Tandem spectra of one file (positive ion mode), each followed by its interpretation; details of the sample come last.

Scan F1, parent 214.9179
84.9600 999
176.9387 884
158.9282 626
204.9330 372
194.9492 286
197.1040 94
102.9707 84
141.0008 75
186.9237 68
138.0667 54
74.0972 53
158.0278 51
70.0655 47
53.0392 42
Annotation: Likely inorganic or metal-containing ion. tR 164 s.

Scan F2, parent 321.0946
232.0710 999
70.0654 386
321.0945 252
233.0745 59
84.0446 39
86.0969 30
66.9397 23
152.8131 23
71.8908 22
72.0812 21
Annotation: Small ions: 70.0654 C4H8N+. Possible markers: 70.0654 (proline immonium). Candidate ion formulas, none certain: C12H21N2O4S2+ 0.09. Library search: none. tR 164 s.

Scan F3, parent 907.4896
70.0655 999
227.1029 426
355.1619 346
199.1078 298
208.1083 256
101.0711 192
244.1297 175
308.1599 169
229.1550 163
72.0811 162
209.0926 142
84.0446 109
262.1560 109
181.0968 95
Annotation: Best ion formula, uncertain: C41H67N10O13+. tR 166 s.
Annotated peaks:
- 70.0655 C4H8N+
- 72.0811 C4H10N+
- 84.0446 C4H6NO+
- 101.0711 C4H9N2O+
- 181.0968 C9H13N2O2+
- 199.1078 C9H15N2O3+
- 208.1083 C10H14N3O2+
- 209.0926 C10H13N2O3+
- 227.1029 C10H15N2O4+
- 229.1550 C11H21N2O3+
- 244.1297 C10H18N3O4+
- 262.1560 C14H20N3O2+
- 308.1599 C15H22N3O4+

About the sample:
Species: Homo sapiens
Acquired on: Q Exactive
This injection: extract: 80% methanol; material: saliva; time: 12:00 h
Title: SEED - Saliva Dataset
Accession: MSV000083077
